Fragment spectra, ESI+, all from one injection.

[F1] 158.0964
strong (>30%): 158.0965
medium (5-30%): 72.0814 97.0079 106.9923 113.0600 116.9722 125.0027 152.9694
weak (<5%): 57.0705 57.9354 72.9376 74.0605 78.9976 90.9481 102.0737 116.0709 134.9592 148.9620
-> Ion formula probably C11H12N+. May be an in-source fragment. Retention 995 s.

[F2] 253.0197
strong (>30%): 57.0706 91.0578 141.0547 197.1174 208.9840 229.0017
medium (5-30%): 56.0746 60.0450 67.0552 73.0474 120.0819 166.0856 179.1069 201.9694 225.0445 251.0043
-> Reads as iron adduct ion (FeC7H17O4S+). A better scan would help confirm this. Retention 995 s.

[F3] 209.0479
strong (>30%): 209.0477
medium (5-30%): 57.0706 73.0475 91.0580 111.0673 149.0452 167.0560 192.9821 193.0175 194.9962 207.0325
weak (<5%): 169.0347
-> Reads as siloxane background ion. Retention 997 s.

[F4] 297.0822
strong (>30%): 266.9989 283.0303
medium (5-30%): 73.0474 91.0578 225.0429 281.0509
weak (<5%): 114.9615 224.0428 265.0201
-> Reads as iron adduct ion (FeC10H25O4S+). Retention 997 s.

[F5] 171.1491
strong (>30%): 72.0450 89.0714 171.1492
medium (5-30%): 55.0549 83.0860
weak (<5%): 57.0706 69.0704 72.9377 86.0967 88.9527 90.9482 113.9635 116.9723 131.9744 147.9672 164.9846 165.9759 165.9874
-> Likely formula C9H18N2O ([M+H]+, ion C9H19N2O+). Retention 998 s.
Chance of each structure for C9H18N2O [M+H]+: 3-Cyclohexyl-1,1-dimethylurea, CN(C)C(=O)NC1CCCCC1 27% | something else 73%
Peak assignments: 171.1492 C9H19N2O+ (precursor) | 89.0714 C3H9N2O+ (loss of C6H10) | 83.0860 C6H11+ (loss of C3H8N2O) | 72.0450 C3H6NO+ (loss of C6H13N) | 55.0549 C4H7+

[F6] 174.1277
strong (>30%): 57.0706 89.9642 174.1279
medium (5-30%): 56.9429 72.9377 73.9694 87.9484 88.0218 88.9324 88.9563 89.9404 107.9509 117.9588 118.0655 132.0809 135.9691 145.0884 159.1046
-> Likely formula C12H15N ([M+H]+, ion C12H16N+). Retention 999 s.

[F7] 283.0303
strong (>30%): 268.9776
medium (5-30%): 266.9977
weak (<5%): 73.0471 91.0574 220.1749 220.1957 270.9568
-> Reads as inorganic or metal-containing ion. Retention 1000 s.

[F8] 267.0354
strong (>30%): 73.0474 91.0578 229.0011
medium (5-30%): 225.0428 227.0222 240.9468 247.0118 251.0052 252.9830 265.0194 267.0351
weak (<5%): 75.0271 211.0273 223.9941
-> Reads as metal adduct ion. A better scan would help confirm this. Retention 1000 s.

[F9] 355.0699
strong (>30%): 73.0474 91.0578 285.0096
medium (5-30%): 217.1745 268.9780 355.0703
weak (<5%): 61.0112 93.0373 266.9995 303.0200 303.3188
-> Reads as siloxane background ion. Retention 1000 s.

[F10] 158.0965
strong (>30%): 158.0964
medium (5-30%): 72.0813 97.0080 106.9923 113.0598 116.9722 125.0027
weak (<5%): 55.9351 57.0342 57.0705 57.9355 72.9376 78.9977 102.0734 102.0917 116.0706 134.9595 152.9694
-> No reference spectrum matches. Formula: undetermined. Small ions: 57.0705 C4H9+. Retention 1001 s.

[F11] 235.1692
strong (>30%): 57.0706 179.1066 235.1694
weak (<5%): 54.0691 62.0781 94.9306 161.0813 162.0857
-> Tentatively 3,5-Ditert-butyl-4-hydroxybenzaldehyde, CC(C)(C)c1cc(C=O)cc(C(C)(C)C)c1O (C15H22O2, [M+H]+). Retention 1001 s.
Chance of each structure for C15H22O2 [M+H]+: 3,5-Ditert-butyl-4-hydroxybenzaldehyde, CC(C)(C)c1cc(C=O)cc(C(C)(C)C)c1O 52% | 3,5-Di-tert-butylsalicylaldehyde, CC(C)(C)c1cc(C=O)c(O)c(C(C)(C)C)c1 7% | 1-(4-butoxyphenyl)pentan-1-one, CCCCOc1ccc(C(=O)CCCC)cc1 4% | something else 37%
Peak assignments: 235.1694 C15H23O2+ (precursor) | 179.1066 C11H15O2+ (loss of C4H8) | 57.0706 C4H9+

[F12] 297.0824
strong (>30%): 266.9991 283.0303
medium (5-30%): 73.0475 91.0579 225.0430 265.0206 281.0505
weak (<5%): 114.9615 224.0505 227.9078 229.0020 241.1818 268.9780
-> Reads as iron adduct ion (FeC10H25O4S+). Retention 1003 s.

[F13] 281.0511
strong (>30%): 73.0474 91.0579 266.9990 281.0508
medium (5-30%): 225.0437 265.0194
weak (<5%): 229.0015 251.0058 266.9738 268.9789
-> Reads as siloxane background ion. Retention 1003 s.

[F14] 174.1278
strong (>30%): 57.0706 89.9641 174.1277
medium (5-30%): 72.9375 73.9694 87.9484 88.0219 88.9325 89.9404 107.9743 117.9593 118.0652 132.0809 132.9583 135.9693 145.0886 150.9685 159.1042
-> Likely formula C12H15N ([M+H]+, ion C12H16N+). Retention 1005 s.

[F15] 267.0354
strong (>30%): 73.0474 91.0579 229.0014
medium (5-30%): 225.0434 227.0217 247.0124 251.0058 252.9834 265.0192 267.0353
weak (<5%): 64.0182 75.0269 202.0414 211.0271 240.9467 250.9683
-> Reads as metal adduct ion. A better scan would help confirm this. Retention 1005 s.

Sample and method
Acquired on: Q Exactive HF
Study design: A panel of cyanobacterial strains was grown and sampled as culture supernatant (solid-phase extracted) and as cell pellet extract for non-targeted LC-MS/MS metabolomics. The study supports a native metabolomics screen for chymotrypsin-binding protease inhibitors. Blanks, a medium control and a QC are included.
This injection: method: C18 reverse phase, positive ESI, Q Exactive HF; run type: blank
Project: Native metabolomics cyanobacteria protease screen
